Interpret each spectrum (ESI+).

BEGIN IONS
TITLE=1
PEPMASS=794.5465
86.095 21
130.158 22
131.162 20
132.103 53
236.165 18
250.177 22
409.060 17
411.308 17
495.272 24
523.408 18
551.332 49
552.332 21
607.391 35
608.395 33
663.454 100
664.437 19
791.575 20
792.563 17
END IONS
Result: By mass alone: 132.103 C6H14NO2+, 130.158 C8H20N+, 86.095 C5H12N+. Possible markers: 86.095 (leucine or isoleucine immonium). Eluted at 9.0 min.

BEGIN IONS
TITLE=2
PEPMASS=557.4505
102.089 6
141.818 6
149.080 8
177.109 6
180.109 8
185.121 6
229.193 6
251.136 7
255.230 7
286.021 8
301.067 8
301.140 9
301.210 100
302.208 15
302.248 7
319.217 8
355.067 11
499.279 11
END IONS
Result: Best ion formula, uncertain: C31H61N2O6+. A better scan would help confirm this. Eluted at 9.0 min.
Peak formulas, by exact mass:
- m/z 149.080 C6H13O4+
- m/z 229.193 C17H25+
- m/z 255.230 C16H31O2+
- m/z 301.210 C15H29N2O4+
- m/z 302.248 C20H32NO+

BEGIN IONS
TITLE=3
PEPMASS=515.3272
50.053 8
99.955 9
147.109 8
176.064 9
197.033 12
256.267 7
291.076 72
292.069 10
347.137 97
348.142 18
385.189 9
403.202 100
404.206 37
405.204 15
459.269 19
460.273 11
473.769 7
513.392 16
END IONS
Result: Best ion formula, uncertain: C31H48O4P+. A better scan would help confirm this. Eluted at 9.6 min.
Peak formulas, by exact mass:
- m/z 291.076 C15H16O4P+
- m/z 347.137 C19H24O4P+
- m/z 385.189 C23H30O3P+
- m/z 403.202 C23H32O4P+

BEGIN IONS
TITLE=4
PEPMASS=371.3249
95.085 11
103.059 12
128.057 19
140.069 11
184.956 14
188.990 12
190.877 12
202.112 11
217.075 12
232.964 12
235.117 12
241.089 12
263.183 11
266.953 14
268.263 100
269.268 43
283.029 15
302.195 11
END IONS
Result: Composition C21H43N2O3+; not identified further. A better scan would help confirm this. Much of the strong signal is not assigned to this ion. Eluted at 6.1 min.

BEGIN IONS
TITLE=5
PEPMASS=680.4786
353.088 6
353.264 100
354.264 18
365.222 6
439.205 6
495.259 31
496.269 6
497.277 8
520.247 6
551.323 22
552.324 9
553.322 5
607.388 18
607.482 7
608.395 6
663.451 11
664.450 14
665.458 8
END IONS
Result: Best ion formula, uncertain: C42H67NO4P+. Much of the strong signal is not assigned to this ion. Eluted at 8.4 min.

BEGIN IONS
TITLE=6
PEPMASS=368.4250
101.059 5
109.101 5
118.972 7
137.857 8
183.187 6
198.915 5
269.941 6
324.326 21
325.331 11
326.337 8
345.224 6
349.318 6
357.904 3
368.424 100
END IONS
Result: Best ion formula, uncertain: C25H54N+. A better scan would help confirm this. Eluted at 8.9 min.

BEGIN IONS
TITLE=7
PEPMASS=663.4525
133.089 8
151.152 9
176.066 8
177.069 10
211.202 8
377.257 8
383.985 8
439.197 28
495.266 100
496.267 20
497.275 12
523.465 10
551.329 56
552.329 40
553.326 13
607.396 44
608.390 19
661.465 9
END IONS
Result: Tentatively Tris(2,4-di-tert-butylphenyl)phosphate, CC(C)(C)c1ccc(OP(=O)(Oc2ccc(C(C)(C)C)cc2C(C)(C)C)Oc2ccc(C(C)(C)C)cc2C(C)(C)C)c(C(C)(C)C)c1 or a related isomer (C42H63O4P, [M+H]+). Eluted at 8.2 min.

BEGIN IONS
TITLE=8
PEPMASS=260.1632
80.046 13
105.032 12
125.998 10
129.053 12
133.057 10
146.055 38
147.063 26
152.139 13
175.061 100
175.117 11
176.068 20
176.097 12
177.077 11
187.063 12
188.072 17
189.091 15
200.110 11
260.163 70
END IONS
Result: Tentatively 2-heptyl-3-hydroxy-4(1H)-Quinolone, CCCCCCCc1nc2ccccc2c(O)c1O or a related isomer (C16H21NO2, [M+H]+). Eluted at 10.1 min.

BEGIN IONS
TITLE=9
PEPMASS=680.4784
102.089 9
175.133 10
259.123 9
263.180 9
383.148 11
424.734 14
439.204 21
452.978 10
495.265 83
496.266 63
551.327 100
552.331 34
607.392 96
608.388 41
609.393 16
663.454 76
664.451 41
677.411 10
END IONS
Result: Best ion formula, uncertain: C42H67NO4P+. Class: Organic phosphoric acids and derivatives. Eluted at 8.9 min.
Peak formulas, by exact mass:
- m/z 263.180 C20H23+
- m/z 439.204 C26H32O4P+
- m/z 495.265 C30H40O4P+
- m/z 551.327 C34H48O4P+
- m/z 607.392 C38H56O4P+ loss of C4H11N
- m/z 608.388 C37H55NO4P+ loss of C5H12
- m/z 663.454 C42H64O4P+ loss of NH3
- m/z 664.451 C41H63NO4P+ loss of CH4

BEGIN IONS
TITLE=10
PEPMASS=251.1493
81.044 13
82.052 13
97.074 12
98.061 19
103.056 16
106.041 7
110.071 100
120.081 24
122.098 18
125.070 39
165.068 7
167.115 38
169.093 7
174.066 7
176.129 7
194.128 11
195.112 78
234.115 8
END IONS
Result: Best ion formula, uncertain: C12H19N4O2+. Eluted at 0.6 min.
Peak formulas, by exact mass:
- m/z 81.044 C4H5N2+
- m/z 97.074 C5H9N2+
- m/z 110.071 C5H8N3+
- m/z 120.081 C8H10N+
- m/z 125.070 C6H9N2O+
- m/z 174.066 C9H8N3O+ loss of C3H11NO
- m/z 194.128 C10H16N3O+ loss of C2H3NO
- m/z 195.112 C10H15N2O2+ loss of C2H4N2
Candidates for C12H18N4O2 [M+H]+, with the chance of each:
- Cyclo(histidyl-leucyl), CC(C)CC1NC(=O)C(Cc2cnc[nH]2)NC1=O 0.44
- something else 0.56

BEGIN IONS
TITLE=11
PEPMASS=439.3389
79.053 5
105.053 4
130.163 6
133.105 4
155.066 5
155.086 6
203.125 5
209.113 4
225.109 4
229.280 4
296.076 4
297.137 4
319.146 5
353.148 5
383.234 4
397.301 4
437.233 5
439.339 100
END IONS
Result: Best ion formula, uncertain: C24H48NaO5+. This ion alone may not settle the call. Eluted at 9.7 min.

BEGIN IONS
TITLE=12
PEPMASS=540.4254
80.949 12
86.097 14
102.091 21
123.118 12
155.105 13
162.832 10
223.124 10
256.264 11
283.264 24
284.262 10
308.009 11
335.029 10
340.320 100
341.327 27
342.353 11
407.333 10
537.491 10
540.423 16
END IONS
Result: Best ion formula, uncertain: C31H58NO6+. Eluted at 7.8 min.
Peak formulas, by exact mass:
- m/z 86.097 C5H12N+
- m/z 102.091 C5H12NO+
- m/z 155.105 C9H15O2+
- m/z 256.264 C16H34NO+
- m/z 283.264 C18H35O2+
- m/z 340.320 C21H42NO2+
- m/z 540.423 C31H58NO6+ precursor

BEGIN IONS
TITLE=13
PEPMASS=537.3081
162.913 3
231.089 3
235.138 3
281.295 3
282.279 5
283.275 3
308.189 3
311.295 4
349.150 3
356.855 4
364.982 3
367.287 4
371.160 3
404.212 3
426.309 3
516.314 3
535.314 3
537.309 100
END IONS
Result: Best ion formula, uncertain: C31H47NaO4P+. This ion alone may not settle the call. Eluted at 9.6 min.

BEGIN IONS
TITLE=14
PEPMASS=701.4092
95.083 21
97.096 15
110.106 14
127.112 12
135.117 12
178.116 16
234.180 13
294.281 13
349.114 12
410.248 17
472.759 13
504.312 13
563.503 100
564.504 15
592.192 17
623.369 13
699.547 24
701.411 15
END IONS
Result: By mass alone: 135.117 C10H15+, 127.112 C8H15O+. Eluted at 8.6 min.

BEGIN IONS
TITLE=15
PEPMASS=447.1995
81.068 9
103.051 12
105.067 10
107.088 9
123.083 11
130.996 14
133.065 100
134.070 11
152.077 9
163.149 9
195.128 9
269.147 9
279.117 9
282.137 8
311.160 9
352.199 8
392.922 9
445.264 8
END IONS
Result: Best ion formula, uncertain: C24H31O8+. A better scan would help confirm this. Eluted at 5.6 min.
Peak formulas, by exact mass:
- m/z 81.068 C6H9+
- m/z 130.996 C4H3O5+
- m/z 133.065 C9H9O+

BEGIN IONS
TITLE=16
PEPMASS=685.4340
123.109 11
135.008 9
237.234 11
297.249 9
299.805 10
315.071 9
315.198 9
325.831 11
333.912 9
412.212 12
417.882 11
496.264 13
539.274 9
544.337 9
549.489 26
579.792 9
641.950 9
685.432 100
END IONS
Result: Composition C42H63NaO4P+; not identified further. This ion alone may not settle the call. Eluted at 8.0 min.

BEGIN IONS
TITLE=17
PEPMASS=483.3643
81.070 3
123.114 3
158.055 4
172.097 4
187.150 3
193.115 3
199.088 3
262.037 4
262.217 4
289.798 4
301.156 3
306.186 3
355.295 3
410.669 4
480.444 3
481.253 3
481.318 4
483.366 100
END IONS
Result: Best ion formula, uncertain: C26H52NaO6+. This ion alone may not settle the call. Eluted at 9.7 min.

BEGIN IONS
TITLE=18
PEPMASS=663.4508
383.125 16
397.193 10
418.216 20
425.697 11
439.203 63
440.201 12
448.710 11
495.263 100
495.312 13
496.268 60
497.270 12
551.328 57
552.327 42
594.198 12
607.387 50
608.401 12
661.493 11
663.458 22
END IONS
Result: Ion C42H64O4P+, likely [M+H]+ of C42H63O4P; structure open. Class: Organic phosphoric acids and derivatives. Eluted at 9.8 min.
Peak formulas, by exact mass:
- m/z 397.193 C24H30O3P+
- m/z 439.203 C26H32O4P+
- m/z 495.263 C30H40O4P+
- m/z 551.328 C34H48O4P+
- m/z 607.387 C38H56O4P+ loss of C4H8
- m/z 663.458 C42H64O4P+ precursor
Candidates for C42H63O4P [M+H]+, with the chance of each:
- Tris(2,4-di-tert-butylphenyl)phosphate, CC(C)(C)c1ccc(OP(=O)(Oc2ccc(C(C)(C)C)cc2C(C)(C)C)Oc2ccc(C(C)(C)C)cc2C(C)(C)C)c(C(C)(C)C)c1 0.43
- something else 0.57

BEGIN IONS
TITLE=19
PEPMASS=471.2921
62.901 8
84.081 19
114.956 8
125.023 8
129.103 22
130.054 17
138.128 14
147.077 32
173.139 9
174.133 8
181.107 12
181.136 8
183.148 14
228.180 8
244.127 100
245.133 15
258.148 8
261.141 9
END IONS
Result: Best ion formula, uncertain: C21H39N6O6+. Eluted at 0.6 min.
Peak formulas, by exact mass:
- m/z 84.081 C5H10N+
- m/z 125.023 C6H5O3+
- m/z 129.103 C6H13N2O+
- m/z 138.128 C9H16N+
- m/z 173.139 C7H17N4O+
- m/z 183.148 C10H19N2O+
- m/z 228.180 C10H22N5O+
- m/z 244.127 C10H18N3O4+
- m/z 258.148 C16H20NO2+

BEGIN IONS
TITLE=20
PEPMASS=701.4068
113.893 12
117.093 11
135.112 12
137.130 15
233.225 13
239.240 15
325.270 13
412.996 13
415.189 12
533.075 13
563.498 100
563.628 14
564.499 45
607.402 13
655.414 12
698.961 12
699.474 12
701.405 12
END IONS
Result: By mass alone: 135.112 C5H15N2O2+. Eluted at 9.3 min.

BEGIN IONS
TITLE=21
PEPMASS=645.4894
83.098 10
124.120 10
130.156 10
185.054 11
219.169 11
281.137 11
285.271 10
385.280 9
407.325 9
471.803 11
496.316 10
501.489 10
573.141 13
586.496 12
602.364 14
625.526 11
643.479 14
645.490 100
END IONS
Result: Best ion formula, uncertain: C34H70NaO9+. This ion alone may not settle the call. Eluted at 10.0 min.

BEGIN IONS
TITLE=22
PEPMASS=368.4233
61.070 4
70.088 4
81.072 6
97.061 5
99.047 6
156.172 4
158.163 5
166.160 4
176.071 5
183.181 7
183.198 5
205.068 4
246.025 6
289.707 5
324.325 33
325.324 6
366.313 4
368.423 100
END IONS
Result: Best ion formula, uncertain: C25H54N+. A better scan would help confirm this. Eluted at 9.9 min.

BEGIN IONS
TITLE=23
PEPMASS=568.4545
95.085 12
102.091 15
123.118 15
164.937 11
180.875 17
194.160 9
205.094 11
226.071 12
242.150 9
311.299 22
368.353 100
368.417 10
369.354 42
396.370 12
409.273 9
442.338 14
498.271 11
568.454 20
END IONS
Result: Best ion formula, uncertain: C33H62NO6+. A better scan would help confirm this. Eluted at 8.5 min.

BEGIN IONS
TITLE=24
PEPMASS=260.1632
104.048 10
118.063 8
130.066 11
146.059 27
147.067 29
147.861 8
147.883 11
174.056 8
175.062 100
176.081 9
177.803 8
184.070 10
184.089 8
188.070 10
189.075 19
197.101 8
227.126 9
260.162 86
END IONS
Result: Ion C16H22NO2+, likely [M+H]+ of C16H21NO2; structure open. Eluted at 9.8 min.
Peak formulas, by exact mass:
- m/z 104.048 C7H6N+
- m/z 130.066 C9H8N+
- m/z 146.059 C9H8NO+
- m/z 188.070 C11H10NO2+ loss of C5H12
- m/z 260.162 C16H22NO2+ precursor
Candidates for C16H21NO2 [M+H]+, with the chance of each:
- 2-heptyl-3-hydroxy-4(1H)-Quinolone, CCCCCCCc1nc2ccccc2c(O)c1O 0.43
- something else 0.57

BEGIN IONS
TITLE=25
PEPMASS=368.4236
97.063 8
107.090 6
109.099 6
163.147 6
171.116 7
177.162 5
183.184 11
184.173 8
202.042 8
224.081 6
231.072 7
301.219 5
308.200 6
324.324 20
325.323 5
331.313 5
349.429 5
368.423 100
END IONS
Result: Best ion formula, uncertain: C25H54N+. A better scan would help confirm this. Eluted at 9.3 min.

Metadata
Species named by the depositors: Homo sapiens
Instrument: maXis
Preparation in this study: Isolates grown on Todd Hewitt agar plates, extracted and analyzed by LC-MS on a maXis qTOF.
Sample: material: clinical isolate from cystic fibrosis patient; medium: Todd Hewitt agar
Study: CF Strains Todd Hewitt Agar
